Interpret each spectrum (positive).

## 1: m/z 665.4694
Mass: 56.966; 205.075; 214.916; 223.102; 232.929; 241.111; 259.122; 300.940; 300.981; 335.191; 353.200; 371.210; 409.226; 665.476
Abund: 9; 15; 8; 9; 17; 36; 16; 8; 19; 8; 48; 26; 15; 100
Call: Formula: undetermined. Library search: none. It comes off at 11.8 min. CE 40.

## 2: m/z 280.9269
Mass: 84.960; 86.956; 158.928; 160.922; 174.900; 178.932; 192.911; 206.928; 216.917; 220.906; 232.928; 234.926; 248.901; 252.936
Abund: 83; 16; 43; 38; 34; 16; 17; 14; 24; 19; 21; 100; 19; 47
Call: Likely inorganic or metal-containing ion. It comes off at 11.8 min. CE 40.

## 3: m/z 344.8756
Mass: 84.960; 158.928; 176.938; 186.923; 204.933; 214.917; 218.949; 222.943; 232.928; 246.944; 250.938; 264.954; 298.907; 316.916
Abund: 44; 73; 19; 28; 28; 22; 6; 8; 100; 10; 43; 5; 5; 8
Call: Likely inorganic or metal-containing ion. It comes off at 11.8 min. CE 40.

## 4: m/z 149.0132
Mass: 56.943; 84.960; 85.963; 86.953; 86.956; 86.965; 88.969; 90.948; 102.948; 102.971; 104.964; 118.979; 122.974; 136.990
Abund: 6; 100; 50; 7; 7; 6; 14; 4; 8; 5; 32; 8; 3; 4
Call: Likely inorganic or metal-containing ion. It comes off at 11.8 min. CE 40.

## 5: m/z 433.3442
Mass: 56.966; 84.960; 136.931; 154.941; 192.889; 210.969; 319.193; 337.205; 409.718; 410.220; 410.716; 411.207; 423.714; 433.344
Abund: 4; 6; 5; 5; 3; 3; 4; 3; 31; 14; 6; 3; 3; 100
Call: Best ion formula, uncertain: C29H46NaO+. Another ion of the same compound would help confirm this. It comes off at 11.8 min. CE 40.

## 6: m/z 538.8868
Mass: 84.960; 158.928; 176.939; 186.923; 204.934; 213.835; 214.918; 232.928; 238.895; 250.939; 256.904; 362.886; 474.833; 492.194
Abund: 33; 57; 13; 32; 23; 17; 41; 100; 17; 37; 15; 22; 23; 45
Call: Likely inorganic or metal-containing ion. It comes off at 11.8 min. CE 40.

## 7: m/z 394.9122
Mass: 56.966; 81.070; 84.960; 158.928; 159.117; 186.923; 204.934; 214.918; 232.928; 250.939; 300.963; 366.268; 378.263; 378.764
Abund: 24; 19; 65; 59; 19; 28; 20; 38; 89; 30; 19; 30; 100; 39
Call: Likely inorganic or metal-containing ion. A better scan would help confirm this. It comes off at 11.8 min. CE 40.

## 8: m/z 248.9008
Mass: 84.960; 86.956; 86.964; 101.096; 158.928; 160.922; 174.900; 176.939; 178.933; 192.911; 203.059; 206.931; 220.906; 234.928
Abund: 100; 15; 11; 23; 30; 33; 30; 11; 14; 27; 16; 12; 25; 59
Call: Likely inorganic or metal-containing ion. The spectrum may be mixed. It comes off at 11.8 min. CE 40.

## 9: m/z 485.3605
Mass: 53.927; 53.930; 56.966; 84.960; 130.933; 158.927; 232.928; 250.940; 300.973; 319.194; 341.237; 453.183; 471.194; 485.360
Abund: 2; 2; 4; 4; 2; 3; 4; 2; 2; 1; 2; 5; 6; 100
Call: Formula: undetermined. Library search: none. It comes off at 11.7 min. CE 40.

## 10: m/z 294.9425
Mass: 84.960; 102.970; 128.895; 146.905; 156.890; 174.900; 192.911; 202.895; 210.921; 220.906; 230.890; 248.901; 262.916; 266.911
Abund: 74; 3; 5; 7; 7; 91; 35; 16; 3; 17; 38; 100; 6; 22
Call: Likely inorganic or metal-containing ion. It comes off at 11.8 min. CE 40.

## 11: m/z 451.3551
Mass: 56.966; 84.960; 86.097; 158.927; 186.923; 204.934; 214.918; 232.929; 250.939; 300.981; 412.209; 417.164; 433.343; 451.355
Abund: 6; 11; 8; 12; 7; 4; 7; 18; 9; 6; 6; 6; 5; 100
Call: Fragments with one fitting formula: 86.097 C5H12N+. Formula: undetermined. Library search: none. It comes off at 11.7 min. CE 40.

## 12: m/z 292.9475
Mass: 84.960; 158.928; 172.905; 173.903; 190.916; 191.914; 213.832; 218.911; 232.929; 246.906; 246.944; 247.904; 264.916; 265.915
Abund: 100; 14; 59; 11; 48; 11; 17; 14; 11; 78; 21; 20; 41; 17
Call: Likely inorganic or metal-containing ion. It comes off at 11.7 min. CE 40.

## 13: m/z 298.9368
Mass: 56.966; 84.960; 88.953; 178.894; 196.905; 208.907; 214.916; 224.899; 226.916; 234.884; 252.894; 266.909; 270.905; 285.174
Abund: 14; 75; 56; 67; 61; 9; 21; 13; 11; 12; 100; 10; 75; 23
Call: Likely inorganic or metal-containing ion. It comes off at 11.8 min. CE 40.

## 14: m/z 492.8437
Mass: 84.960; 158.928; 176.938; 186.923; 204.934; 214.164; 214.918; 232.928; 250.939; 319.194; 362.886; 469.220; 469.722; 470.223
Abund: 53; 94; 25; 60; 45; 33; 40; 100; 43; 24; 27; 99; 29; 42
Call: Likely inorganic or metal-containing ion. The spectrum may be mixed. It comes off at 11.8 min. CE 40.

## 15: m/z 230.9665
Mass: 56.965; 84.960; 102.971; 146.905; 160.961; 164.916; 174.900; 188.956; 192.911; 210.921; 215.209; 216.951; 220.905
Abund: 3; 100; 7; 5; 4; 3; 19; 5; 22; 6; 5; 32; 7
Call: Likely inorganic or metal-containing ion. It comes off at 11.8 min. CE 40.

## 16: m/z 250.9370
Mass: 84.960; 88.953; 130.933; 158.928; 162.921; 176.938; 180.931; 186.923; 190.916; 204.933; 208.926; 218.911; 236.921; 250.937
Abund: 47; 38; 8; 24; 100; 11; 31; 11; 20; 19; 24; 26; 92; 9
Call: Likely inorganic or metal-containing ion. It comes off at 11.8 min. CE 40.

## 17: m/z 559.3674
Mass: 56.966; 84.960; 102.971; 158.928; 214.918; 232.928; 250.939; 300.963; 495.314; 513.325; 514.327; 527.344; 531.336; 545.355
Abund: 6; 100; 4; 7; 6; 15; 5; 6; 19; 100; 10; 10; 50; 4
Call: Neutral losses: C2H4 to 531.336, C2H6O to 513.325. Formula: undetermined. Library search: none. It comes off at 11.8 min. CE 40.

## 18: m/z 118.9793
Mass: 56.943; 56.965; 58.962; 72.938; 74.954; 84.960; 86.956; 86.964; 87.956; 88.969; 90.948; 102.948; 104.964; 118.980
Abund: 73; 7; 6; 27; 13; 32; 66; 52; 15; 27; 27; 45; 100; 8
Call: Likely inorganic or metal-containing ion. It comes off at 11.8 min. CE 40.

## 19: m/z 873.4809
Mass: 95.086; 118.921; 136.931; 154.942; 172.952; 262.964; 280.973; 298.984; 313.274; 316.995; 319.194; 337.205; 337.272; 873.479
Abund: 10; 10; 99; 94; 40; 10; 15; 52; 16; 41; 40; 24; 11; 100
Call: Fragments with one fitting formula: 95.086 C7H11+. Formula: undetermined. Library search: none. It comes off at 11.7 min. CE 40.

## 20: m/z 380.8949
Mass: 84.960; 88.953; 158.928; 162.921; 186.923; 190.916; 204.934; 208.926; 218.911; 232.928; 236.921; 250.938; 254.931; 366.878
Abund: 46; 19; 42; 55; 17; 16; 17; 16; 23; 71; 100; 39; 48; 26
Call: Likely inorganic or metal-containing ion. It comes off at 11.8 min. CE 40.

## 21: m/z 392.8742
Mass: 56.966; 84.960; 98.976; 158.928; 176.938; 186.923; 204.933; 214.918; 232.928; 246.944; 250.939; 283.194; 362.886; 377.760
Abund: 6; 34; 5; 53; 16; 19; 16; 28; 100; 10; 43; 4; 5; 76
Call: Likely inorganic or metal-containing ion. The spectrum may be mixed. It comes off at 11.7 min. CE 40.

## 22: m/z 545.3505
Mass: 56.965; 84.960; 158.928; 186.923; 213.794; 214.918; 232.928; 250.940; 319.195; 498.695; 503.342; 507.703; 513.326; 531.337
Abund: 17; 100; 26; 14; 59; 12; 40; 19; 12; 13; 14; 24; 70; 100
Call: Neutral losses: CH4O to 513.326, C2H2O to 503.342. Formula: undetermined. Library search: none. It comes off at 11.8 min. CE 40.

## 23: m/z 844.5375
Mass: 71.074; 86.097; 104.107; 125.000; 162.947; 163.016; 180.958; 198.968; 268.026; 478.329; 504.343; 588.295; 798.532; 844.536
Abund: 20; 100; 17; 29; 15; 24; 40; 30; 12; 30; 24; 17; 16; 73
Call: Neutral losses: CH2O2 to 798.532. Fragments with one fitting formula: 104.107 C5H14NO+, 86.097 C5H12N+. Formula: undetermined. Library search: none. It comes off at 11.7 min. CE 40.

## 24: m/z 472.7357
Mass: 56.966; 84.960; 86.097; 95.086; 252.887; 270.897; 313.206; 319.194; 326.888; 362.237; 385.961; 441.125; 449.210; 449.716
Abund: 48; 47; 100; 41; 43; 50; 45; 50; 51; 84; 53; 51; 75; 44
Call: Fragments with one fitting formula: 95.086 C7H11+, 86.097 C5H12N+. Formula: undetermined. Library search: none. The spectrum may be mixed. It comes off at 11.8 min. CE 40.

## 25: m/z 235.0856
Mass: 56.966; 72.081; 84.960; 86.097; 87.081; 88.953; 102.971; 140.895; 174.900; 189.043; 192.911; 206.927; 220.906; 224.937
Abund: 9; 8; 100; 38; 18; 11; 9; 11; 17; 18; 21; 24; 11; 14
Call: Fragments with one fitting formula: 87.081 C5H11O+, 86.097 C5H12N+, 72.081 C4H10N+. Formula: undetermined. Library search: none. The spectrum may be mixed. It comes off at 11.8 min. CE 40.

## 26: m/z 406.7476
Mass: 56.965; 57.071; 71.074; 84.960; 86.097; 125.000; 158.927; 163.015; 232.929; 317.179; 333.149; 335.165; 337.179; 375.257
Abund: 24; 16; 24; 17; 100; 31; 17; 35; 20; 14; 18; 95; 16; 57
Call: Fragments with one fitting formula: 86.097 C5H12N+, 57.071 C4H9+. Formula: undetermined. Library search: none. It comes off at 11.8 min. CE 40.

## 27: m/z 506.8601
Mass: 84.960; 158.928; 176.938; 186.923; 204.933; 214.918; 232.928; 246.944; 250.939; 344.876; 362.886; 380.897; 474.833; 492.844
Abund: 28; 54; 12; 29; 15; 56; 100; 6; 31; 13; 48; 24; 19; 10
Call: Likely inorganic or metal-containing ion. It comes off at 11.8 min. CE 40.

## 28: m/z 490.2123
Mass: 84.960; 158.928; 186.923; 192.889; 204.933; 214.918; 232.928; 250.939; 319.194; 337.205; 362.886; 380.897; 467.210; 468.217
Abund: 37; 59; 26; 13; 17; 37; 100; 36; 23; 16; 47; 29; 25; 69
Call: Formula: undetermined. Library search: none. The spectrum may be mixed. It comes off at 11.8 min. CE 40.

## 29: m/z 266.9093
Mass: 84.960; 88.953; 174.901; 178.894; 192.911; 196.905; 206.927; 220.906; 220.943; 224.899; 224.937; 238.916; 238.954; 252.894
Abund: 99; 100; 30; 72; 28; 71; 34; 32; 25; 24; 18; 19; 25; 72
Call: Likely inorganic or metal-containing ion. The spectrum may be mixed. It comes off at 11.8 min. CE 40.

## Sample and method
Sample origin: Triticum aestivum
Mass spectrometer: Thermo Q Exactive HF-X Orbitrap
Extract: 80% methanol
Material: grain
Method: positive polarity, C18
Strain: Zhengmai 7698
This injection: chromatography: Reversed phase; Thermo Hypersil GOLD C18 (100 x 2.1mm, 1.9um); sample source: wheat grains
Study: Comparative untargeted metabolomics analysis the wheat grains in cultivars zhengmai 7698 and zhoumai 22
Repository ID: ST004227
